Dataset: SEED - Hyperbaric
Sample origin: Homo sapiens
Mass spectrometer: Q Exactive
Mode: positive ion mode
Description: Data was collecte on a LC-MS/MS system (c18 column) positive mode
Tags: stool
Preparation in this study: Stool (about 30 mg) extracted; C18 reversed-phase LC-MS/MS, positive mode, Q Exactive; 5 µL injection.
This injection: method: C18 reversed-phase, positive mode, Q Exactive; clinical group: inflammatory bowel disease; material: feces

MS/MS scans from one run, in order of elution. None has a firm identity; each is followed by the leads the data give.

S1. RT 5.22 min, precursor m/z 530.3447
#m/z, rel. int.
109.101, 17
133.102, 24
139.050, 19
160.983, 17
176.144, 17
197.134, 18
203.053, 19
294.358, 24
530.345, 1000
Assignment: Ion formula C29H49NNaO6+; adduct and structure open. Another ion of the same compound would help confirm this.

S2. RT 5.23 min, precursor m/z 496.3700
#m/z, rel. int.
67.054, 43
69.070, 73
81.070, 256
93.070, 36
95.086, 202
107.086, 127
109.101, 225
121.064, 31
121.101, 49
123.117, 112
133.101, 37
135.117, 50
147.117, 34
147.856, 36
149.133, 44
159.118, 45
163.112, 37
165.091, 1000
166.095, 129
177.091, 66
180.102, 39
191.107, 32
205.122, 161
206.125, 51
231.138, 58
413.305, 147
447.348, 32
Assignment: By mass alone: 135.117 C10H15+, 123.117 C9H15+, 109.101 C8H13+, 107.086 C8H11+, 95.086 C7H11+, 81.070 C6H9+, 69.070 C5H9+. No confident formula. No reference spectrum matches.

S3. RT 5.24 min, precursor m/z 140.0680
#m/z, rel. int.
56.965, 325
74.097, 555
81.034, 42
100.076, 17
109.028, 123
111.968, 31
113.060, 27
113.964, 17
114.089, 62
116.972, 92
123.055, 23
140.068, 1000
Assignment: No confident formula. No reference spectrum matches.

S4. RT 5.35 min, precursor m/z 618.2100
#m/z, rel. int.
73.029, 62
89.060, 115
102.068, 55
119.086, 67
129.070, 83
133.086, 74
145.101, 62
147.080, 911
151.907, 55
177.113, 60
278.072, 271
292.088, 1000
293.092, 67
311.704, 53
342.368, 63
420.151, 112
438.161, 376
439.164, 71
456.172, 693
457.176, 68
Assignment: By mass alone: 145.101 C11H13+, 133.086 C6H13O3+, 129.070 C10H9+, 119.086 C9H11+, 89.060 C4H9O2+, 73.029 C3H5O2+. No confident formula. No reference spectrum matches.

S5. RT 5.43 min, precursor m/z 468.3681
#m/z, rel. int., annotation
81.070, 59, C6H9+
93.070, 60, C7H9+
95.085, 102, C7H11+
97.101, 91, C7H13+
107.086, 110, C8H11+
109.101, 78, C8H13+
119.086, 78, C9H11+
121.101, 74, C9H13+
133.101, 120, C10H13+
135.117, 50, C10H15+
143.086, 57, C11H11+
145.101, 186, C11H13+
146.104, 84, 
147.117, 86, C11H15+
159.117, 127, C12H15+
161.133, 113, C12H17+
173.133, 69, C13H17+
199.148, 65, C15H19+
213.164, 57, C16H21+
227.179, 55, C17H23+
253.193, 50, 
287.200, 78, 
288.204, 84, 
289.215, 101, 
296.210, 48, 
303.231, 57, 
314.219, 70, 
378.287, 140, 
379.298, 125, 
396.298, 408, 
397.309, 1000, C27H41O2+ loss of H9NO3
398.314, 142, 
414.309, 158, 
415.320, 768, C27H43O3+ loss of 2 H2O + NH3
416.326, 112, 
432.320, 71, 
Assignment: Likely trihydroxycholestanoic acid, CC(CCCC(C)C1CCC2C3C(O)CC4CC(O)CCC4(C)C3CC(O)C12C)C(=O)O (C27H46O5, [M+NH4]+). Class: Steroids and steroid derivatives. Estimated probability 0.74.
Possible structures for C27H46O5 [M+NH4]+ (probability): trihydroxycholestanoic acid, CC(CCCC(C)C1CCC2C3C(O)CC4CC(O)CCC4(C)C3CC(O)C12C)C(=O)O (74%); CC(CCCC(C)C1CC(O)C2C3C(O)CC4CC(O)CCC4(C)C3CCC12C)C(=O)O (3%); not listed (23%)

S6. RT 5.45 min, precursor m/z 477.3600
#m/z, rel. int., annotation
57.070, 41, C4H9+
67.055, 48, C5H7+
69.070, 218, C5H9+
81.070, 288, C6H9+
83.086, 54, C6H11+
95.085, 239, C7H11+
97.101, 45, C7H13+
107.086, 118, C8H11+
109.101, 293, C8H13+
119.086, 48, C9H11+
121.101, 94, C9H13+
123.117, 138, C9H15+
133.101, 99, C10H13+
135.117, 106, C10H15+
137.132, 120, C10H17+
145.101, 43, C11H13+
147.117, 99, C11H15+
149.096, 53, C10H13O+
149.133, 54, C11H17+
151.076, 142, C9H11O2+
163.076, 110, C10H11O2+
165.091, 1000, C10H13O2+
166.095, 50, 
173.133, 49, C13H17+
177.091, 112, C11H13O2+
189.091, 52, C12H13O2+
191.107, 124, C12H15O2+
201.128, 50, C14H17O+
203.107, 170, C13H15O2+
205.123, 244, C13H17O2+
217.123, 126, C14H17O2+
221.117, 46, C13H17O3+
395.294, 105, C27H39O2+ loss of C2H10O3
423.325, 105, C29H43O2+ loss of 3 H2O
437.193, 135, 
447.348, 50, C28H47O4+ loss of CH2O
Assignment: Ion C29H49O5+, likely [M+H]+ of C29H48O5; structure open. Class: Prenol lipids. Estimated probability 0.83.

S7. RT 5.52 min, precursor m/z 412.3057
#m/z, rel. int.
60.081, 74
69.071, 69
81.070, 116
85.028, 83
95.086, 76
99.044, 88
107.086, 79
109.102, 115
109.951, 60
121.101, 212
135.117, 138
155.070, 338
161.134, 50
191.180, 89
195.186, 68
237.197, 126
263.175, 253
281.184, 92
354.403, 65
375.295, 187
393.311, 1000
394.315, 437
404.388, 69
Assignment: Ion formula C23H42NO5+; adduct and structure open. A better scan would help confirm this.

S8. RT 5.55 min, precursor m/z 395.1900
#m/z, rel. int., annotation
60.081, 46, 
75.044, 59, C3H7O2+
81.034, 31, 
85.029, 308, C4H5O2+
95.049, 166, C6H7O+
95.086, 36, 
99.044, 295, C5H7O2+
107.085, 38, 
125.060, 228, C7H9O2+
127.076, 57, C7H11O2+
141.055, 40, 
149.169, 32, 
155.070, 1000, C8H11O3+
156.074, 40, 
173.081, 69, C8H13O4+
Assignment: Ion C17H31O10+, likely [M+H]+ of C17H30O10; structure open. Estimated probability 0.78.
Possible structures for C17H30O10 [M+H]+ (probability): COCC1OC(OC2C3COC(O3)C(OC)C2OC)C(OC)C(OC)C1O (in silico) (10%); COCC1OC(OC2C3COC(O3)C(O)C2OC)C(OC)C(OC)C1OC (in silico) (3%); COCC1OC(OC2C=C(OC)C(O)OC2CO)C(OC)C(OC)C1OC (3%); COCC1OC(OC2C3COC(O3)C(OC)C2OC)C(O)C(OC)C1OC (in silico) (3%); not listed (81%)
